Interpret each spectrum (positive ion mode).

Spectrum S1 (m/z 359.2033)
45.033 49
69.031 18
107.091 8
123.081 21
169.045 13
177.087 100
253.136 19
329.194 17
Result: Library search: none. Formula: undetermined. Losses from the precursor: CH2O to 329.194. Small ions: 123.081 C8H11O+, 45.033 C2H5O+. Elutes at 83.2 min.

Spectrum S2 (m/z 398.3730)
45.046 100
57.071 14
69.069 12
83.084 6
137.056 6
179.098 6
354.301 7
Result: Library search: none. Candidate ion formulas, none certain: C23H48N3O2+ (score 0.54, explains 68%). Top candidate: [M+H]+ of C23H47N3O2. Assuming C23H48N3O2+: fragments: 83.084 C6H11+, 69.069 C5H9+, 57.071 C4H9+. Elutes at 49.9 min.

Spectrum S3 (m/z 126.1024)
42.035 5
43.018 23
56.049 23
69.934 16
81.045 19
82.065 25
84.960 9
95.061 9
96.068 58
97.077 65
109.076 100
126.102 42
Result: Tentatively 3-methylhistamine, Cn1cncc1CCN (C6H11N3, [M+H]+). Elutes at 40.7 min.
Candidates for C6H11N3 [M+H]+, with the chance of each: 3-methylhistamine, Cn1cncc1CCN (0.54); 1-Methylhistamine, Cn1cnc(CCN)c1 (0.05); something else (0.41)
Annotated peaks: 56.049: C3H6N+ (loss of C3H6N2); 81.045: C4H5N2+ (loss of C2H7N); 82.065: C5H8N+ (loss of CH4N2); 95.061: C5H7N2+ (loss of CH5N); 109.076: C6H9N2+ (loss of NH3); 126.102: C6H12N3+ precursor

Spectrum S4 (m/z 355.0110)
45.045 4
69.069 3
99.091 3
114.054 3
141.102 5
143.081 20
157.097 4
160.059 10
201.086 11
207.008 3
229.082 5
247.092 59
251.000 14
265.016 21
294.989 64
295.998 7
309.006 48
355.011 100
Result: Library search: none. Formula: undetermined. Losses from the precursor: CH2O2 to 309.006, C2H4O2 to 294.989. Small ions: 143.081 C6H11N2O2+, 99.091 C5H11N2+. Elutes at 53.4 min.

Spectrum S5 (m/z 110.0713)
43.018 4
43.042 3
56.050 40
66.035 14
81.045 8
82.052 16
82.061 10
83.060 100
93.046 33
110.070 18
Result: C5H8N3+; most likely C5H7N3 as [M+H]+. No structure assigned. Elutes at 40.0 min.
Candidates for C5H7N3 [M+H]+, with the chance of each: 2-(1H-imidazol-5-yl)ethenamine, NC=Cc1cnc[nH]1 (0.07); 3,4-diaminopyridine, N=c1cc[nH]cc1N (0.04); something else (0.89)
Annotated peaks: 56.050: C3H6N+ (loss of C2H2N2); 66.035: C4H4N+ (loss of CH4N2); 81.045: C4H5N2+ (loss of CH3N); 83.060: C4H7N2+ (loss of HCN)

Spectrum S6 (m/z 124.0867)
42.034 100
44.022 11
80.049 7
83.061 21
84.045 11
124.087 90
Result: C6H10N3+; most likely C6H9N3 as [M+H]+. No structure assigned. Elutes at 71.4 min.
Candidates for C6H9N3 [M+H]+, with the chance of each: 2,4,6-trimethyl-1,3,5-triazine, Cc1nc(C)nc(C)n1 (0.16); something else (0.84)
Annotated peaks: 42.034: C2H4N+ (loss of C4H6N2); 80.049: C5H6N+ (loss of CH4N2); 83.061: C4H7N2+ (loss of C2H3N); 124.087: C6H10N3+ precursor

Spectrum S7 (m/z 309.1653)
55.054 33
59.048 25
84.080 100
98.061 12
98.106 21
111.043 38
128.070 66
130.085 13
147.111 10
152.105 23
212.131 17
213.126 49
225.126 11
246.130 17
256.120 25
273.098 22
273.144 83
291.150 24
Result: Tentatively fructosyl-lysine, NC(CCCCNCC(=O)C(O)C(O)C(O)CO)C(=O)O (C12H24N2O7, [M+H]+). Elutes at 57.9 min.
Candidates for C12H24N2O7 [M+H]+, with the chance of each: fructosyl-lysine, NC(CCCCNCC(=O)C(O)C(O)C(O)CO)C(=O)O (0.58); NC(CCCCNCC1(O)OCC(O)C(O)C1O)C(=O)O (0.05); NCCCCC(NCC1(O)OCC(O)C(O)C1O)C(=O)O (0.04); something else (0.33)
Annotated peaks: 55.054: C4H7+; 59.048: C3H7O+; 84.080: C5H10N+; 111.043: C6H7O2+ (loss of C6H18N2O5); 128.070: C6H10NO2+ (loss of C6H15NO5); 273.144: C12H21N2O5+ (loss of 2 H2O)

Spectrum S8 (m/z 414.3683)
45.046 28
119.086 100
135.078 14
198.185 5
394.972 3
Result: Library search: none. Candidate ion formulas, none certain: C23H48N3O3+ (score 0.50, explains 68%). Small ions: 119.086 C9H11+. Elutes at 104.7 min.

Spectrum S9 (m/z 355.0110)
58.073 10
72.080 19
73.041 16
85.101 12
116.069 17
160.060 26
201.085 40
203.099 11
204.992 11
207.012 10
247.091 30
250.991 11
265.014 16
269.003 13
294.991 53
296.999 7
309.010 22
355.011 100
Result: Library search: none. Formula: undetermined. Losses from the precursor: C2H4O2 to 294.991. Small ions: 85.101 C6H13+, 73.041 C2H5N2O+, 72.080 C4H10N+. Elutes at 61.7 min.

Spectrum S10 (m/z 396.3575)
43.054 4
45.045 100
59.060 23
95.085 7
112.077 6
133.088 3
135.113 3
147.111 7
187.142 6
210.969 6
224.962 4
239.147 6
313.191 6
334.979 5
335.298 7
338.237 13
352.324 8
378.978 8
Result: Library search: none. Candidate ion formulas, none certain: C23H46N3O2+ (score 0.18, explains 43%). Small ions: 95.085 C7H11+, 59.060 C2H7N2+. Elutes at 46.1 min.

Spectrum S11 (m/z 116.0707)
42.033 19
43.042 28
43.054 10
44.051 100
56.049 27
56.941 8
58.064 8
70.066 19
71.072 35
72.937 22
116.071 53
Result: The ion is C5H10NO2+. Elutes at 61.3 min.
Annotated peaks: 42.033: C2H4N+ (loss of C3H6O2); 43.054: C3H7+ (loss of C2H3NO2); 56.049: C3H6N+ (loss of C2H4O2); 70.066: C4H8N+ (loss of CH2O2); 116.071: C5H10NO2+ precursor

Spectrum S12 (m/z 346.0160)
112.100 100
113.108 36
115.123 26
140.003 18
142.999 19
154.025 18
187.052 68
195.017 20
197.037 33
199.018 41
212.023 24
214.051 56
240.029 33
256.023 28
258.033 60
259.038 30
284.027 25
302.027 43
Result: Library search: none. Formula: undetermined. Losses from the precursor: CO2 to 302.027. Small ions: 115.123 C6H15N2+, 113.108 C6H13N2+. Elutes at 61.6 min.

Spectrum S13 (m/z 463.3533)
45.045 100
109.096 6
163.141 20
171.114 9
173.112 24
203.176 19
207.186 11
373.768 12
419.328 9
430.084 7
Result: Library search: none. Candidate ion formulas, none certain: C27H47N2O4+ (score 0.21, explains 49%). Elutes at 102.2 min.

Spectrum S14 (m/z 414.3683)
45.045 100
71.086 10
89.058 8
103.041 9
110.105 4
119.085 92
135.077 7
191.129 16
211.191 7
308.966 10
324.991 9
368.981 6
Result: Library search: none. Candidate ion formulas, none certain: C23H48N3O3+ (score 0.44, explains 64%). Small ions: 119.085 C9H11+, 71.086 C5H11+. Elutes at 56.6 min.

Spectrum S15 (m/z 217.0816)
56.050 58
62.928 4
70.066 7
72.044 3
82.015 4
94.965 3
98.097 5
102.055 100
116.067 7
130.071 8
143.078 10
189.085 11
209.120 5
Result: Best ion formula, uncertain: C8H13N2O5+. This spectrum alone may not be enough to confirm it. Elutes at 37.8 min.
Candidates, with the chance of each: 2-[4-(carboxymethyl)-3-oxopiperazin-1-yl]acetic acid, O=C(O)CN1CCN(CC(=O)O)C(=O)C1 as [M+H]+ (0.25); Ethylenediaminetriacetic acid, O=C(O)CNCCN(CC(=O)O)CC(=O)O as [M+H-H2O]+ (0.06); something else (0.69)
Annotated peaks: 56.050: C3H6N+ (loss of C5H7NO5); 98.097: C6H12N+ (loss of C2HNO5); 102.055: C4H8NO2+ (loss of C4H5NO3)

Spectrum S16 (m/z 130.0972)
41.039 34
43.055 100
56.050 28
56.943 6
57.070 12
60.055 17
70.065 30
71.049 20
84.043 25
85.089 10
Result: C5H12N3O+; most likely C5H11N3O as [M+H]+. No structure assigned. Elutes at 45.6 min.
Candidates, with the chance of each: 4-guanidinobutanal, N=C(N)NCCCC=O as [M+H]+ (0.34); 1-(diaminomethylidene)pyrrolidin-1-ium-2-ol, NC(N)=[N+]1CCCC1O as [M+H]+ (0.11); something else (0.55)
Annotated peaks: 41.039: C3H5+ (loss of C2H7N3O); 43.055: C3H7+ (loss of C2H5N3O); 56.050: C3H6N+ (loss of C2H6N2O); 57.070: C4H9+ (loss of CH3N3O); 70.065: C4H8N+ (loss of CH4N2O); 71.049: C4H7O+ (loss of CH5N3); 84.043: C4H6NO+ (loss of CH6N2)

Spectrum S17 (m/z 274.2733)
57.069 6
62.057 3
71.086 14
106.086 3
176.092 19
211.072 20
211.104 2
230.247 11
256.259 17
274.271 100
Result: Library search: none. Formula: undetermined. Small ions: 106.086 C4H12NO2+, 71.086 C5H11+. Elutes at 94.8 min.

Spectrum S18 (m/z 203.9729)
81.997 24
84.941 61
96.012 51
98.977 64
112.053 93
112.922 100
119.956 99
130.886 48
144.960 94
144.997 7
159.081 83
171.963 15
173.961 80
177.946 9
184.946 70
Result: Likely inorganic or metal-containing ion. This scan alone may not settle the call. Elutes at 63.7 min.

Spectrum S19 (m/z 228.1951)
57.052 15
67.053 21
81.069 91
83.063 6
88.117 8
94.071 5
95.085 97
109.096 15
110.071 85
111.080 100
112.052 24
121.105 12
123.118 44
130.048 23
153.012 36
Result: The ion is C13H26NO2+. Elutes at 40.2 min.

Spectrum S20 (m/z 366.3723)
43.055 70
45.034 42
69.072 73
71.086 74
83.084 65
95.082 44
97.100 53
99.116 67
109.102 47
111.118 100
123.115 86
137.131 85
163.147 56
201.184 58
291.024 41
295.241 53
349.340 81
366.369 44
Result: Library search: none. Formula: undetermined. Small ions: 109.102 C8H13+, 99.116 C7H15+, 71.086 C5H11+, 45.034 C2H5O+. Elutes at 104.4 min.

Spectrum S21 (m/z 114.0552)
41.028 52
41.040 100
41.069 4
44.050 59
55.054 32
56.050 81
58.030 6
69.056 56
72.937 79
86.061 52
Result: Best ion formula, uncertain: C5H8NO2+. This scan alone may not settle the call. Elutes at 42.3 min.

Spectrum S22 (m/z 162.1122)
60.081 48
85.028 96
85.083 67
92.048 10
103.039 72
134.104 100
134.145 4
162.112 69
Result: The ion is C7H16NO3+. Elutes at 43.5 min.
Annotated peaks: 60.081: C3H10N+ (loss of C4H6O3); 85.028: C4H5O2+ (loss of C3H11NO); 103.039: C4H7O3+ (loss of C3H9N); 162.112: C7H16NO3+ precursor

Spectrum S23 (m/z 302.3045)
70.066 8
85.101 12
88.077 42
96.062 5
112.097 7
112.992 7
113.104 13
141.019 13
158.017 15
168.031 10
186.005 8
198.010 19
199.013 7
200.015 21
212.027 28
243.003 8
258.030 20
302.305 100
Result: Best ion formula, uncertain: C18H40NO2+. Elutes at 49.3 min.

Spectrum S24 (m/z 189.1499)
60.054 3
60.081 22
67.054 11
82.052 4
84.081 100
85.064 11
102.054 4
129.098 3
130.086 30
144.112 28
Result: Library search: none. Formula: undetermined. Elutes at 43.4 min.

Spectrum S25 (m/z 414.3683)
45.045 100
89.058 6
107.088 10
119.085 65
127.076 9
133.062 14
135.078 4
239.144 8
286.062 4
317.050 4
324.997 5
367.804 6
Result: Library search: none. Candidate ion formulas, none certain: C23H48N3O3+ (score 0.44, explains 62%). Small ions: 127.076 C7H11O2+, 119.085 C9H11+. Elutes at 57.0 min.

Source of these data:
Source: Homo sapiens
MS platform: 6545 Q-TOF LC/MS
Dose: 15 uL injection
Data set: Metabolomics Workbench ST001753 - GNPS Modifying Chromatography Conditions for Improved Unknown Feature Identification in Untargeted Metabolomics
Tags: GNPS
MassIVE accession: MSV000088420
